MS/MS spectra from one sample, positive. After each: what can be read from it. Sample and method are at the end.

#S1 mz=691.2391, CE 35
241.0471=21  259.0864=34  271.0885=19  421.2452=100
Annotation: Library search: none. Formula candidates: C32H46NaO11P2+, score 0.08. tR 2537 s.

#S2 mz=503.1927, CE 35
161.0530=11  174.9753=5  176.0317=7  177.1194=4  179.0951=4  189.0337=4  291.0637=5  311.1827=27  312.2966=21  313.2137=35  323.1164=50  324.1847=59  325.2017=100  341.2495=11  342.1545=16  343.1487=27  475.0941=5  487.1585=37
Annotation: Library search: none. Formula candidates: C25H31F3KN2O3+, score 0.14. tR 2566 s.

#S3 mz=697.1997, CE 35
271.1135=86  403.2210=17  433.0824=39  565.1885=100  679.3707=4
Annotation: Best ion formula, uncertain: C31H37O18+. A better scan would help confirm this. tR 2588 s.

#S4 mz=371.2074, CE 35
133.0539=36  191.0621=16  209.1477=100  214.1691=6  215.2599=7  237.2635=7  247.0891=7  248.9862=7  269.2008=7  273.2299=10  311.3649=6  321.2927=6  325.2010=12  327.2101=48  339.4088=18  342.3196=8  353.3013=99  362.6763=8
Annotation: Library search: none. Formula: undetermined. Precursor loses CH2O2 to 325.2010, H3PO4 to 273.2299. tR 2603 s.

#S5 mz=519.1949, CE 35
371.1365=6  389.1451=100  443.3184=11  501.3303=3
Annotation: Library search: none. Formula candidates: C23H32N2NaO10+, score 0.44. tR 2619 s.

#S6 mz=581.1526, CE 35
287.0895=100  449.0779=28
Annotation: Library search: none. Formula candidates: C30H26N2NaO9+, score 0.31. tR 2626 s.

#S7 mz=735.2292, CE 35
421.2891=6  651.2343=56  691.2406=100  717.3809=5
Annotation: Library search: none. Formula candidates: C23H45N4NaO19P+, score 0.22. Precursor loses CO2 to 691.2406. tR 2628 s.

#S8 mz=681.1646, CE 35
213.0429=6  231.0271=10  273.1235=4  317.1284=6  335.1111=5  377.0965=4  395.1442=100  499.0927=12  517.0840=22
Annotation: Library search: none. Formula: undetermined. tR 2647 s.

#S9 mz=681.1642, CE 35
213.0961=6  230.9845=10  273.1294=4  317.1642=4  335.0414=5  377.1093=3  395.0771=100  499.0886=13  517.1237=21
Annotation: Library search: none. Formula candidates: C24H34N4O17P+, score 0.12. tR 2649 s.

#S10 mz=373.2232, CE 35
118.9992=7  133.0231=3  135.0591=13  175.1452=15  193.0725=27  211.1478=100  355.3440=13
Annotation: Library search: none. Formula candidates: C20H29N4O3+, score 0.10. tR 2652 s.

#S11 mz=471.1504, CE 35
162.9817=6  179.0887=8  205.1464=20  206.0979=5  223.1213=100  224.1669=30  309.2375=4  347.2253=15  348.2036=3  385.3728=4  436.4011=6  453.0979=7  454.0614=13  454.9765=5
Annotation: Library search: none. Formula: undetermined. tR 2699 s.

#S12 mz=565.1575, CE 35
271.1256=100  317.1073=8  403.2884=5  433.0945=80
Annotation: Best ion formula, uncertain: C26H29O14+. A better scan would help confirm this. Much of the strong signal is not assigned to this ion. tR 2701 s.

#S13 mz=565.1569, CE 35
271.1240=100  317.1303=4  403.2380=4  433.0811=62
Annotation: Best ion formula, uncertain: C26H29O14+. A better scan would help confirm this. Much of the strong signal is not assigned to this ion. tR 2702 s.

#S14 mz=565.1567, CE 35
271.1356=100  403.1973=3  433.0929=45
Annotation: Best ion formula, uncertain: C26H29O14+. A better scan would help confirm this. tR 2704 s.

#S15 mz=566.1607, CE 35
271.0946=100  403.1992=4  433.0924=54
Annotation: Best ion formula, uncertain: C26H29O14+. What was isolated is the M+1 isotope of that ion. tR 2704 s.

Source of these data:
Listed for the study as a whole: Petroselinum crispum, blank sample
Mass spectrometer: LTQ-FT (Thermo Fisher Scientific)
Run details: organism: Petroselinum crispum; tissue: shoot; treatment: cultivation shelf grown, 15N labeled; cultivar: Paramount
Study: LC-MS analysis of parsley
